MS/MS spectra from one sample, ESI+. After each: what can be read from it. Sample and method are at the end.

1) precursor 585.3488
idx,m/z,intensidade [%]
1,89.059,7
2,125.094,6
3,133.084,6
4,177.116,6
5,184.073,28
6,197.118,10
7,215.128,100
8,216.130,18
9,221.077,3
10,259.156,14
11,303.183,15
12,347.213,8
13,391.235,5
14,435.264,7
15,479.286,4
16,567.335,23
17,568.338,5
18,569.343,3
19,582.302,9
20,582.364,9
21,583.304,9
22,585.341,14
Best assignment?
Ion formula probably C27H53O13+. Another ion of the same compound would help confirm this. (p = 0.67). Eluted at 223 s.
Peak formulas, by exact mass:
- m/z 184.073 C9H12O4+•
- m/z 215.128 C11H19O4+
- m/z 479.286 C23H43O10+ (C4H10O3 lost)
- m/z 567.335 C27H51O12+ (H2O lost)
- m/z 585.341 C27H53O13+ (precursor)

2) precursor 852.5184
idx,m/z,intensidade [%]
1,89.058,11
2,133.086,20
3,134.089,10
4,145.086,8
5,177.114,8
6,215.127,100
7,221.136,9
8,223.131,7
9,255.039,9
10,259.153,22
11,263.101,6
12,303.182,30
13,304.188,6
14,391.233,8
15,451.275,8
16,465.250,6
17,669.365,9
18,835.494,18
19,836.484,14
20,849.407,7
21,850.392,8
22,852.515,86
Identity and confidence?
Mass differences fit NH3 to 835.494. By mass alone: 145.086 C7H13O3+, 133.086 C6H13O3+. Formula: undetermined. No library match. Eluted at 227 s.

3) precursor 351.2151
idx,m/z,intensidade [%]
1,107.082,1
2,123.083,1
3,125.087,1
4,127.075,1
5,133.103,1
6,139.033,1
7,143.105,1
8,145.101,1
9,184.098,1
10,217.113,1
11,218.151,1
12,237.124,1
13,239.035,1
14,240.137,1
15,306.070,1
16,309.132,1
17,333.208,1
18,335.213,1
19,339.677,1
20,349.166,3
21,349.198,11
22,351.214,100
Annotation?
By mass alone: 145.101 C11H13+, 127.075 C7H11O2+. Formula: undetermined. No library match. Eluted at 215 s.

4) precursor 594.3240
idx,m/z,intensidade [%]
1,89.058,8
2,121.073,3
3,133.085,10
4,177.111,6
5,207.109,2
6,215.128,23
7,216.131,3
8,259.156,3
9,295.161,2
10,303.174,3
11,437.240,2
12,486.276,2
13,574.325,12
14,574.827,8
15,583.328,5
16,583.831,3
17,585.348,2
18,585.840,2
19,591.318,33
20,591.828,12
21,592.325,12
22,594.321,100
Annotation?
Ion formula probably C24H49N3NaO12+. Another ion of the same compound would help confirm this. Eluted at 238 s.

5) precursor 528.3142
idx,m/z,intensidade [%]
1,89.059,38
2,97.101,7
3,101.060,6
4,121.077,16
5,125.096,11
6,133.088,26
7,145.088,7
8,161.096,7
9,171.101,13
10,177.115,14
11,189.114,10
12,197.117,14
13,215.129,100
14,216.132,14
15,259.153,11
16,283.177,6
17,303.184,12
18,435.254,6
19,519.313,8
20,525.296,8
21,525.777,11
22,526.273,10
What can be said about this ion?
By mass alone: 125.096 C8H13O+, 101.060 C5H9O2+, 97.101 C7H13+, 89.059 C4H9O2+. Formula: undetermined. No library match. Eluted at 235 s.

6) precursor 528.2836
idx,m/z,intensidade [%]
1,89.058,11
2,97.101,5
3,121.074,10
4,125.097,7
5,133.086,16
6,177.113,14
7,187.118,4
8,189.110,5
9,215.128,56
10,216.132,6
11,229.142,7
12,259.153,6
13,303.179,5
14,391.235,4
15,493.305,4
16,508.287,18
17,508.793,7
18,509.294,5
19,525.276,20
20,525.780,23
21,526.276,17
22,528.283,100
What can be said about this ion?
By mass alone: 133.086 C6H13O3+, 125.097 C8H13O+, 97.101 C7H13+. Formula: undetermined. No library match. Eluted at 234 s.

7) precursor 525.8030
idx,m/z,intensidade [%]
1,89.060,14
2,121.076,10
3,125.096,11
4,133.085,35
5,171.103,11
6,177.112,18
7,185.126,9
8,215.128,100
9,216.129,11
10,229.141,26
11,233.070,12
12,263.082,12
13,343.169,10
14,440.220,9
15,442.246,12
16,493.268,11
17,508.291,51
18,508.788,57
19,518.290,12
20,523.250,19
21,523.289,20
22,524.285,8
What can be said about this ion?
By mass alone: 125.096 C8H13O+, 121.076 C7H9N2+, 89.060 C4H9O2+. Formula: undetermined. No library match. Eluted at 233 s.

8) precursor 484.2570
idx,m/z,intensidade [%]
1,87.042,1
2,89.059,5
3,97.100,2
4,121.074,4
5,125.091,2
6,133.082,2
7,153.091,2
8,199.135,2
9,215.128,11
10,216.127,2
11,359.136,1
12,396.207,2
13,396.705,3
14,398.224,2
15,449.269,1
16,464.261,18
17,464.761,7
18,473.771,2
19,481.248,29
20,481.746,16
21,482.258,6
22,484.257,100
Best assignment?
By mass alone: 97.100 C7H13+, 89.059 C4H9O2+. Formula: undetermined. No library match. Eluted at 229 s.

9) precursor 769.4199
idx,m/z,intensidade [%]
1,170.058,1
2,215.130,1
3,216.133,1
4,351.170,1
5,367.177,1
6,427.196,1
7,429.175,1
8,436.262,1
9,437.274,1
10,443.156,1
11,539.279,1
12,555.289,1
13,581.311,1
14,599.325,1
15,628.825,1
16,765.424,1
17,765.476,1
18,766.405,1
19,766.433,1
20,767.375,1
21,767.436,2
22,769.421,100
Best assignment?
Ion formula probably C34H66NaO17+. Another ion of the same compound would help confirm this. Eluted at 223 s.

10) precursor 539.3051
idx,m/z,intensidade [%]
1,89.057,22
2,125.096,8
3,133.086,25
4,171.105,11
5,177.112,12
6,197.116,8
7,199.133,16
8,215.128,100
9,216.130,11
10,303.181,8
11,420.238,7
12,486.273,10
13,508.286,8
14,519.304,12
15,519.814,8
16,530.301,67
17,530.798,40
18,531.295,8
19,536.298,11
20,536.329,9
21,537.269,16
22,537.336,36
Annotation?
By mass alone: 133.086 C6H13O3+, 125.096 C8H13O+. Formula: undetermined. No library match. Eluted at 234 s.

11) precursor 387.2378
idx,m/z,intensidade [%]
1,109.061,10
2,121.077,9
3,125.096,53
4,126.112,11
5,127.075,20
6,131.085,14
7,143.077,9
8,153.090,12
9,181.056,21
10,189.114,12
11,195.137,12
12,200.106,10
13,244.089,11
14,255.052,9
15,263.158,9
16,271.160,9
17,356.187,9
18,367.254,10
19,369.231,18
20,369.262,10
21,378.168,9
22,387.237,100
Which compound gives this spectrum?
Ion formula probably C20H35O7+. A better scan would help confirm this. Eluted at 239 s.

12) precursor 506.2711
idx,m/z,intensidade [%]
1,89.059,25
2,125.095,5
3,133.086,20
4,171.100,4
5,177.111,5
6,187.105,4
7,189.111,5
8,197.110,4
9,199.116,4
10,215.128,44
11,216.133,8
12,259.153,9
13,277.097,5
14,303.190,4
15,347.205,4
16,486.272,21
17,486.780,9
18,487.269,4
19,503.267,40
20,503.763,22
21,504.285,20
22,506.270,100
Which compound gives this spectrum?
Ion formula probably C25H41NNaO8+. Another ion of the same compound would help confirm this. Eluted at 232 s.

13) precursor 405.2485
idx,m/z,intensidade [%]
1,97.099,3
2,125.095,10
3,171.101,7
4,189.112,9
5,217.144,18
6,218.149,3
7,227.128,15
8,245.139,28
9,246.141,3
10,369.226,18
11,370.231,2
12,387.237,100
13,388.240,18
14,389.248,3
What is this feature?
Ion formula probably C20H37O8+. Eluted at 241 s.
Peak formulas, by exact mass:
- m/z 125.095 C8H13O+
- m/z 171.101 C9H15O3+
- m/z 189.112 C9H17O4+
- m/z 217.144 C11H21O4+ (C9H16O4 lost)
- m/z 227.128 C12H19O4+ (C8H18O4 lost)
- m/z 245.139 C12H21O5+ (C8H16O3 lost)
- m/z 369.226 C20H33O6+ (2 H2O lost)
- m/z 387.237 C20H35O7+ (H2O lost)

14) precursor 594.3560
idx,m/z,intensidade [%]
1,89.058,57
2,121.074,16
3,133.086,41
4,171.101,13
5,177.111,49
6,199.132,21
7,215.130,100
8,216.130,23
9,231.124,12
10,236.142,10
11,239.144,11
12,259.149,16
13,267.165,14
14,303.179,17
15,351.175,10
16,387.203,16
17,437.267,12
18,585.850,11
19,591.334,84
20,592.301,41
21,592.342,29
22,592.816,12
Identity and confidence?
By mass alone: 133.086 C6H13O3+. Formula: undetermined. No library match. Eluted at 240 s.

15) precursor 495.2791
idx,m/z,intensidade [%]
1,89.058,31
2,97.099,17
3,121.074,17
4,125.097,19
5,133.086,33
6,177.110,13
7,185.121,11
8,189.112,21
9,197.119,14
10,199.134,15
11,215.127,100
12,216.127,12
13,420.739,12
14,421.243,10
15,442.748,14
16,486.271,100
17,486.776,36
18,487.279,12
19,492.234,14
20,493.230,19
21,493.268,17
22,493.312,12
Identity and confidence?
Ion formula probably C23H43O11+. A better scan would help confirm this. Eluted at 231 s.

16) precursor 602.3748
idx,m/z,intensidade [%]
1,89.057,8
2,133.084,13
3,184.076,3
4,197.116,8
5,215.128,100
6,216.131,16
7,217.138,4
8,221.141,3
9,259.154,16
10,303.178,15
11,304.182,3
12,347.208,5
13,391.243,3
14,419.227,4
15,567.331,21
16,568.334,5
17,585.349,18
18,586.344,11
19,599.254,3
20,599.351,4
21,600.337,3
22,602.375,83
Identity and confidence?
Tentatively C#CCOCCOCCOCCOCCOCCOCCOCCOCCOCCOCCOCCOCCO (C27H52O13, [M+NH4]+). A better scan would help confirm this. (p = 0.66). Eluted at 223 s.
Chance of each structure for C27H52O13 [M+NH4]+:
- C#CCOCCOCCOCCOCCOCCOCCOCCOCCOCCOCCOCCOCCO (0.66)
- other (0.34)
Peak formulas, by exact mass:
- m/z 215.128 C11H19O4+
- m/z 259.154 C13H23O5+
- m/z 585.349 C27H53O13+ (NH3 lost)
- m/z 586.344 C26H52NO13+ (CH4 lost)
- m/z 602.375 C27H56NO13+ (precursor)

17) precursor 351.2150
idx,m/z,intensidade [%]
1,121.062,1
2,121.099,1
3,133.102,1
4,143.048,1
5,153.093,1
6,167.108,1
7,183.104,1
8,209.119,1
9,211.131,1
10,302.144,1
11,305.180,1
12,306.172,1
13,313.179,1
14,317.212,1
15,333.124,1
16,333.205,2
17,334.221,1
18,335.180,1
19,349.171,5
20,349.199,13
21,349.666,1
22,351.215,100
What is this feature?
Ion formula probably C18H32NaO5+. A better scan would help confirm this. Eluted at 215 s.

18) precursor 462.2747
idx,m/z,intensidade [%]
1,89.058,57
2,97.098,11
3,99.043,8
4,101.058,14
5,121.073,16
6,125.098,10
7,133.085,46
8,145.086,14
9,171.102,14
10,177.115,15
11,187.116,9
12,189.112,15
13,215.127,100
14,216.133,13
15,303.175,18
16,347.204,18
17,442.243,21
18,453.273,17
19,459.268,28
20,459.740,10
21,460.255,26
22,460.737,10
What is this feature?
By mass alone: 171.102 C9H15O3+, 145.086 C7H13O3+. Formula: undetermined. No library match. Eluted at 230 s.

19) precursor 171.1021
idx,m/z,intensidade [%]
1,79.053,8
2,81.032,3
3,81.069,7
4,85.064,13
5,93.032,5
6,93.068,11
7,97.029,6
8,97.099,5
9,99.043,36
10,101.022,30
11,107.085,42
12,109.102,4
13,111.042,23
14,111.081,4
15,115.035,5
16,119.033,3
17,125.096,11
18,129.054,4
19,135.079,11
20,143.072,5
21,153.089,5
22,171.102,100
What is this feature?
Composition C9H15O3+; not identified further. A better scan would help confirm this. Eluted at 233 s.

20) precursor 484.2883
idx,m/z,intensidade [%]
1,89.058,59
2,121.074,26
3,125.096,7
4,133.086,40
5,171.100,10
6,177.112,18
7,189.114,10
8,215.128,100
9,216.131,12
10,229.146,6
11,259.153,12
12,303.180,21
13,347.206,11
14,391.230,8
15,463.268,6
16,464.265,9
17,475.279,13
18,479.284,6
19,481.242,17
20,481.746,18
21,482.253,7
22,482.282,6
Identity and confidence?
Ion formula probably C25H42NO8+. A better scan would help confirm this. (p = 0.78). Eluted at 232 s.
Peak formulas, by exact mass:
- m/z 125.096 C8H13O+
- m/z 133.086 C6H13O3+
- m/z 177.112 C8H17O4+
- m/z 215.128 C11H19O4+
- m/z 259.153 C13H23O5+
- m/z 303.180 C15H27O6+ (C10H15NO2 lost)
- m/z 347.206 C17H31O7+ (C8H11NO lost)

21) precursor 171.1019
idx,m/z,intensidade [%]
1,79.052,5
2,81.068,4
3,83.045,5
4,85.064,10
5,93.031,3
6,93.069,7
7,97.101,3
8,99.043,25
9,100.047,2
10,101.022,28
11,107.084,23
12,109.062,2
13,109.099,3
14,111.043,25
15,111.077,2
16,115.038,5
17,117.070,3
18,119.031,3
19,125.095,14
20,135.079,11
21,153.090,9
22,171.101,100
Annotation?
Composition C9H15O3+; not identified further. A better scan would help confirm this. Eluted at 233 s.

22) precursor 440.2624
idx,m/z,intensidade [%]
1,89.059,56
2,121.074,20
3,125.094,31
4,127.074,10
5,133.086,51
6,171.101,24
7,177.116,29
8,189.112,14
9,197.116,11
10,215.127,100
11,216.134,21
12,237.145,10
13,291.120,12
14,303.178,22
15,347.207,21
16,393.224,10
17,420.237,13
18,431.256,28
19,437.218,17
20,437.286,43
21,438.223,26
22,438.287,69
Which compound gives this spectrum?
By mass alone: 133.086 C6H13O3+, 89.059 C4H9O2+. Formula: undetermined. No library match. Eluted at 229 s.
